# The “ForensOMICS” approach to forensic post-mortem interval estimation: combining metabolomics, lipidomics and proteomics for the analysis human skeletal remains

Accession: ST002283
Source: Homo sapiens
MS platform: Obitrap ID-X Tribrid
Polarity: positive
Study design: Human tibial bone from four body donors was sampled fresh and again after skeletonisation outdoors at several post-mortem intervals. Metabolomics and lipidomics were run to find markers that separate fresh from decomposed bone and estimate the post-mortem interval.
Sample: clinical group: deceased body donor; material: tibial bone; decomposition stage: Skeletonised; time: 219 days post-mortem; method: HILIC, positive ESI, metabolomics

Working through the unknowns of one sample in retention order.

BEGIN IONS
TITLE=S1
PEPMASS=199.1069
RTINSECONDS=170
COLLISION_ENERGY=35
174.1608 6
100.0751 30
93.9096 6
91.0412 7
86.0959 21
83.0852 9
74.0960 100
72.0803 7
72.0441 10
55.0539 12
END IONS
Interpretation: C9H15N2O3+; most likely C9H14N2O3 as [M+H]+. No structure assigned. Confidence 0.75. The spectrum may be mixed.
Peaks: 55.0539: C4H7+; 72.0441: C3H6NO+; 72.0803: C4H10N+; 74.0960: C4H12N+; 83.0852: C6H11+; 86.0959: C5H12N+; 100.0751: C5H10NO+

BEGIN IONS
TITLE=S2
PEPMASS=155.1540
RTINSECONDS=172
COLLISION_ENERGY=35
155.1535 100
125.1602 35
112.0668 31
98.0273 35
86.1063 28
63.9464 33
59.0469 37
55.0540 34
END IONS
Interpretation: Tentative composition C9H19N2+. A better scan would help confirm this. Some main peaks are unassigned, so the spectrum may be mixed.

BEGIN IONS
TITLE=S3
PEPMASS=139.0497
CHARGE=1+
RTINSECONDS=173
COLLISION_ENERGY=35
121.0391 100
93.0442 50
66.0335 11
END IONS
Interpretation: Likely Urocanic acid, O=C(O)C=Cc1cnc[nH]1 or a close isomer (C6H6N2O2, [M+H]+). Class: Azoles. Confidence 0.73.
Peaks: 66.0335: C4H4N+; 93.0442: C5H5N2+; 121.0391: C6H5N2O+
Chance of each structure for C6H6N2O2 [M+H]+: Urocanic acid, O=C(O)C=Cc1cnc[nH]1, p=0.39; not listed, p=0.61

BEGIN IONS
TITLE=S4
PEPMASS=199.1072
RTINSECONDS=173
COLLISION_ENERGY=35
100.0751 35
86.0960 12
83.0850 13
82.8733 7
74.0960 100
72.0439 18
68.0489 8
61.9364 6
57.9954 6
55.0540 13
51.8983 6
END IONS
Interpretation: C9H15N2O3+; most likely C9H14N2O3 as [M+H]+. No structure assigned. Confidence 0.75.
Peaks: 55.0540: C4H7+; 68.0489: C4H6N+; 72.0439: C3H6NO+; 74.0960: C4H12N+; 83.0850: C6H11+; 86.0960: C5H12N+; 100.0751: C5H10NO+

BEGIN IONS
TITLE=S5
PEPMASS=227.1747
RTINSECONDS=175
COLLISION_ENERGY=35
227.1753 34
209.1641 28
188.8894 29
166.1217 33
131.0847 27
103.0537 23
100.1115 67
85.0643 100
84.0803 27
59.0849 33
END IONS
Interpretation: [M+H]+ of C12H22N2O2; best candidate, uncertain: 1-cyclohexyl-3-(4-oxopentyl)urea, CC(=O)CCCNC(=O)NC1CCCCC1. Confidence 0.52. The spectrum may be mixed.
Peaks: 59.0849: C4H11+; 84.0803: C5H10N+; 85.0643: C5H9O+; 100.1115: C6H14N+; 103.0537: C8H7+; 131.0847: C10H11+; 166.1217: C10H16NO+; 209.1641: C12H21N2O+; 227.1753: C12H23N2O2+ (precursor)
Chance of each structure for C12H22N2O2 [M+H]+: 1-cyclohexyl-3-(4-oxopentyl)urea, CC(=O)CCCNC(=O)NC1CCCCC1, p=0.52; not listed, p=0.48

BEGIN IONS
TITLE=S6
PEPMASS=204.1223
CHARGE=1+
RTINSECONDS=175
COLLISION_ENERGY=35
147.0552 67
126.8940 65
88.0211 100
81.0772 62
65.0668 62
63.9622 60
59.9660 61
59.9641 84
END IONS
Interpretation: Tentative composition C9H18NO4+. Some main peaks are unassigned, so the spectrum may be mixed.

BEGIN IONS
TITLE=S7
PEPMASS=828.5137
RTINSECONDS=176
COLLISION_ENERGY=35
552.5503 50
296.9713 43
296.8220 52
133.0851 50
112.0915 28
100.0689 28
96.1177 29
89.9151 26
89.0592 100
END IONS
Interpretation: Tentative composition C36H78NO19+. A better scan would help confirm this.

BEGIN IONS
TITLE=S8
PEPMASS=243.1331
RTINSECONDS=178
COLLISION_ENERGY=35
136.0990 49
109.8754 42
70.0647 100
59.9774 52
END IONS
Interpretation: Tentative composition C11H19N2O4+. Confidence 0.62.
Peaks: 70.0647: C4H8N+; 136.0990: C8H12N2+•

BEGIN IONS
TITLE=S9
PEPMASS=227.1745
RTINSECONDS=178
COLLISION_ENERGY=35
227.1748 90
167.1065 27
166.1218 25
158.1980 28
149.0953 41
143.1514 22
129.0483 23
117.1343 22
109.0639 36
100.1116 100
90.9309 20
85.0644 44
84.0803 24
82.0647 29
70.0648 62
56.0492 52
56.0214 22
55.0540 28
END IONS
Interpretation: Tentative composition C12H23N2O2+. Confidence 0.73. The spectrum may be mixed.
Peaks: 55.0540: C4H7+; 56.0492: C3H6N+; 70.0648: C4H8N+; 82.0647: C5H8N+; 84.0803: C5H10N+; 85.0644: C5H9O+; 100.1116: C6H14N+; 109.0639: C7H9O+; 149.0953: C10H13O+; 166.1218: C10H16NO+; 167.1065: C10H15O2+; 227.1748: C12H23N2O2+ (precursor)

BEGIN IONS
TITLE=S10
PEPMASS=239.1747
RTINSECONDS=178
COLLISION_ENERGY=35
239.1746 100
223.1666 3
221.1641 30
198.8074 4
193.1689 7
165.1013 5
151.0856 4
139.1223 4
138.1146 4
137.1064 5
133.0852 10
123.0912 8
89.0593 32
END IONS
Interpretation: C13H23N2O2+; most likely C13H22N2O2 as [M+H]+. No structure assigned. Confidence 0.85. The spectrum may be mixed.
Peaks: 123.0912: C7H11N2+; 137.1064: C8H13N2+; 139.1223: C8H15N2+; 151.0856: C8H11N2O+; 165.1013: C9H13N2O+; 193.1689: C12H21N2+; 221.1641: C13H21N2O+; 239.1746: C13H23N2O2+ (precursor)
Chance of each structure for C13H22N2O2 [M+H]+: 10-(1H-imidazol-5-yl)decanoic acid, O=C(O)CCCCCCCCCc1cnc[nH]1, p=0.28; 9-(1-methylimidazol-2-yl)nonanoic acid, Cn1ccnc1CCCCCCCCC(=O)O, p=0.08; not listed, p=0.64

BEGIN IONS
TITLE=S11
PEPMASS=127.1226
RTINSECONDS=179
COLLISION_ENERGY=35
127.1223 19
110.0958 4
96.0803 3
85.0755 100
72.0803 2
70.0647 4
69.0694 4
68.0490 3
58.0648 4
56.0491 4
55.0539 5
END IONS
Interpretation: [M+H]+ of C7H14N2; best candidate, uncertain: N,N'-Diisopropylcarbodiimide, CC(C)N=C=NC(C)C. Confidence 0.56. The spectrum may be mixed.
Peaks: 55.0539: C4H7+; 58.0648: C3H8N+; 69.0694: C5H9+; 70.0647: C4H8N+; 85.0755: C4H9N2+; 127.1223: C7H15N2+ (precursor)
Chance of each structure for C7H14N2 [M+H]+: N,N'-Diisopropylcarbodiimide, CC(C)N=C=NC(C)C, p=0.56; 5-methyl-3-propan-2-yl-2,3-dihydro-1H-pyrazole, CC1=CC(C(C)C)NN1, p=0.07; 5-methylhexane-2,3-diimine, CC(=N)C(=N)CC(C)C, p=0.04; not listed, p=0.33

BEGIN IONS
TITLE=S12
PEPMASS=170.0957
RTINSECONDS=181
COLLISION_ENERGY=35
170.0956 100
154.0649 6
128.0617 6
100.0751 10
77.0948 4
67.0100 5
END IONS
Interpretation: The ion is C12H12N+.

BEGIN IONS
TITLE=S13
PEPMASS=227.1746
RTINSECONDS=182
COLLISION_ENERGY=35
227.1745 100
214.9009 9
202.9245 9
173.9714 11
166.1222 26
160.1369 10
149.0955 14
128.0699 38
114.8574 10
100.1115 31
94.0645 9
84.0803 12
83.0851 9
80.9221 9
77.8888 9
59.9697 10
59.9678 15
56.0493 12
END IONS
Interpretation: Tentative composition C12H23N2O2+. Confidence 0.81. The spectrum may be mixed.
Peaks: 56.0493: C3H6N+; 83.0851: C6H11+; 84.0803: C5H10N+; 94.0645: C6H8N+; 100.1115: C6H14N+; 128.0699: C6H10NO2+; 149.0955: C10H13O+; 166.1222: C10H16NO+; 227.1745: C12H23N2O2+ (precursor)

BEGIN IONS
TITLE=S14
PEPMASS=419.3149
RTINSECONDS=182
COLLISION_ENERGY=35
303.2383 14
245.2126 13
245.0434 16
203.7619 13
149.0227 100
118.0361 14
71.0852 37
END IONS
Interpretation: Tentative composition C26H43O4+. Confidence 0.66.
Peaks: 71.0852: C5H11+; 149.0227: C8H5O3+
Chance of each structure for C26H42O4 [M+H]+: Diisononyl phthalate, CC(C)CCCCCCOC(=O)c1ccccc1C(=O)OCCCCCCC(C)C, p=0.30; not listed, p=0.70

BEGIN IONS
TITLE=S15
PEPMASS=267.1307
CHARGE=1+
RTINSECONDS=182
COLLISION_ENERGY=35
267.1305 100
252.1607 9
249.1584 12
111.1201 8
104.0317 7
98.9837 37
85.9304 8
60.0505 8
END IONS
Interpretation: Tentative composition C11H20N2NaO4+. A better scan would help confirm this.

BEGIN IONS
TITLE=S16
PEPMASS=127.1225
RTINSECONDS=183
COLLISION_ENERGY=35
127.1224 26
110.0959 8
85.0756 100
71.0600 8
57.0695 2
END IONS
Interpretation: [M+H]+ of C7H14N2; best candidate, uncertain: N,N'-Diisopropylcarbodiimide, CC(C)N=C=NC(C)C. Confidence 0.57. The spectrum may be mixed.
Peaks: 71.0600: C3H7N2+; 85.0756: C4H9N2+; 110.0959: C7H12N+; 127.1224: C7H15N2+ (precursor)
Chance of each structure for C7H14N2 [M+H]+: N,N'-Diisopropylcarbodiimide, CC(C)N=C=NC(C)C, p=0.57; 5-methyl-3-propan-2-yl-2,3-dihydro-1H-pyrazole, CC1=CC(C(C)C)NN1, p=0.07; 5-methylhexane-2,3-diimine, CC(=N)C(=N)CC(C)C, p=0.04; not listed, p=0.32

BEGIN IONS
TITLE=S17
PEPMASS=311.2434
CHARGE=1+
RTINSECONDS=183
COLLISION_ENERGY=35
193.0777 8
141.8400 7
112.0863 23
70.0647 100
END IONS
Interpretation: Tentative composition C16H31N4O2+. This ion alone may not settle the call. Confidence 0.57.
Peaks: 70.0647: C4H8N+; 112.0863: C5H10N3+

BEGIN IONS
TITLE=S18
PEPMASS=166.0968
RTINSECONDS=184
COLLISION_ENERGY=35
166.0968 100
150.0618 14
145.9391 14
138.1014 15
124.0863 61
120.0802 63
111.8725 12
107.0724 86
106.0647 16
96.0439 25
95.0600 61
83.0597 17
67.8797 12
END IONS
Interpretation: C8H12N3O+; most likely C8H11N3O as [M+H]+. No structure assigned. Confidence 0.82.
Peaks: 83.0597: C4H7N2+; 95.0600: C5H7N2+; 96.0439: C5H6NO+; 106.0647: C7H8N+; 107.0724: C7H9N+•; 124.0863: C6H10N3+; 138.1014: C7H12N3+; 166.0968: C8H12N3O+ (precursor)
Chance of each structure for C8H11N3O [M+H]+: 3-amino-N-pyridin-4-ylpropanamide, NCCC(=O)Nc1ccncc1, p=0.13; not listed, p=0.87

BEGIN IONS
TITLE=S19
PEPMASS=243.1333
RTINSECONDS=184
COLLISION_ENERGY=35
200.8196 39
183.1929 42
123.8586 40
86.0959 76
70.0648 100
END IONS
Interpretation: Tentative composition C11H19N2O4+. Confidence 0.87.
Peaks: 70.0648: C4H8N+; 86.0959: C5H12N+

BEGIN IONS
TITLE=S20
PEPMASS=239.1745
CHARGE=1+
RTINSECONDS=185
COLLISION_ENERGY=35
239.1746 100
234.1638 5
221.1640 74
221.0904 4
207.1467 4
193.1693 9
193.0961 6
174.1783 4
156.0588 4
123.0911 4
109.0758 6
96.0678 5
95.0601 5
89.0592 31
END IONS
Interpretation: C13H23N2O2+; most likely C13H22N2O2 as [M+H]+. No structure assigned. Confidence 0.86. The spectrum may be mixed.
Peaks: 95.0601: C5H7N2+; 109.0758: C6H9N2+; 123.0911: C7H11N2+; 193.1693: C12H21N2+; 221.1640: C13H21N2O+; 239.1746: C13H23N2O2+ (precursor)
Chance of each structure for C13H22N2O2 [M+H]+: 10-(1H-imidazol-5-yl)decanoic acid, O=C(O)CCCCCCCCCc1cnc[nH]1, p=0.28; 9-(1-methylimidazol-2-yl)nonanoic acid, Cn1ccnc1CCCCCCCCC(=O)O, p=0.08; not listed, p=0.64

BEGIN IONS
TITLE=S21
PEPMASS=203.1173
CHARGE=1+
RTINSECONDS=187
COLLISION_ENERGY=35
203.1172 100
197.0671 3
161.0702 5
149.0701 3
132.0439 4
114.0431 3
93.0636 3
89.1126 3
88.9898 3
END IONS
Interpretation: Tentative composition C12H15N2O+.

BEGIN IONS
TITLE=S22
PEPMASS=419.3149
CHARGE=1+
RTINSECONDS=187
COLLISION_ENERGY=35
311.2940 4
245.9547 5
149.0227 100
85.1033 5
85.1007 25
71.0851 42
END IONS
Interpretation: C26H43O4+; most likely C26H42O4 as [M+H]+. No structure assigned. Class: Benzene and substituted derivatives. Confidence 0.97.
Peaks: 71.0851: C5H11+; 85.1007: C6H13+; 149.0227: C8H5O3+
Chance of each structure for C26H42O4 [M+H]+: Diisononyl phthalate, CC(C)CCCCCCOC(=O)c1ccccc1C(=O)OCCCCCCC(C)C, p=0.30; Bis(3,5,5-trimethylhexyl) phthalate, CC(CCOC(=O)c1ccccc1C(=O)OCCC(C)CC(C)(C)C)CC(C)(C)C, p=0.05; bis(2,4-dimethylheptyl) benzene-1,2-dicarboxylate, CCCC(C)CC(C)COC(=O)c1ccccc1C(=O)OCC(C)CC(C)CCC, p=0.03; not listed, p=0.62

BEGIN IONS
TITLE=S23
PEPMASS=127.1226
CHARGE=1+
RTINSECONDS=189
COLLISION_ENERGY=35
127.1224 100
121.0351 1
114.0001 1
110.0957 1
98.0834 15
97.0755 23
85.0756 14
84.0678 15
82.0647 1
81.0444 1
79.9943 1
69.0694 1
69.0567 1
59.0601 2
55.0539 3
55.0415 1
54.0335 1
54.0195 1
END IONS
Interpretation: [M+H]+ of C7H14N2; best candidate, uncertain: 2-butyl-4,5-dihydro-1H-imidazole, CCCCC1=NCCN1. Confidence 0.50.
Peaks: 54.0335: C3H4N+; 55.0539: C4H7+; 59.0601: C2H7N2+; 69.0694: C5H9+; 82.0647: C5H8N+; 85.0756: C4H9N2+; 97.0755: C5H9N2+; 110.0957: C7H12N+; 127.1224: C7H15N2+ (precursor)
Chance of each structure for C7H14N2 [M+H]+: 2-butyl-4,5-dihydro-1H-imidazole, CCCCC1=NCCN1, p=0.50; 4-butyl-2,3-dihydro-1H-imidazole, CCCCC1=CNCN1, p=0.05; not listed, p=0.45

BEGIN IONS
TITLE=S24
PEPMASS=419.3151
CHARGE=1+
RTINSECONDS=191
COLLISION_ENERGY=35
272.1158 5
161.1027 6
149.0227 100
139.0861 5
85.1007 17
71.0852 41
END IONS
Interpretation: C26H43O4+; most likely C26H42O4 as [M+H]+. No structure assigned. Confidence 0.96.
Peaks: 71.0852: C5H11+; 85.1007: C6H13+; 149.0227: C8H5O3+
Chance of each structure for C26H42O4 [M+H]+: Diisononyl phthalate, CC(C)CCCCCCOC(=O)c1ccccc1C(=O)OCCCCCCC(C)C, p=0.30; Bis(3,5,5-trimethylhexyl) phthalate, CC(CCOC(=O)c1ccccc1C(=O)OCCC(C)CC(C)(C)C)CC(C)(C)C, p=0.05; bis(2,4-dimethylheptyl) benzene-1,2-dicarboxylate, CCCC(C)CC(C)COC(=O)c1ccccc1C(=O)OCC(C)CC(C)CCC, p=0.03; not listed, p=0.62

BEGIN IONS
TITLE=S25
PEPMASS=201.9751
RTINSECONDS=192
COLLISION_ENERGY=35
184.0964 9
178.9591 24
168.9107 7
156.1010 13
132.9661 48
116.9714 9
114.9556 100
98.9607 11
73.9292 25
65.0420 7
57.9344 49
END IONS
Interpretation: Likely inorganic or metal-containing ion. Confidence 0.80. The spectrum may be mixed.
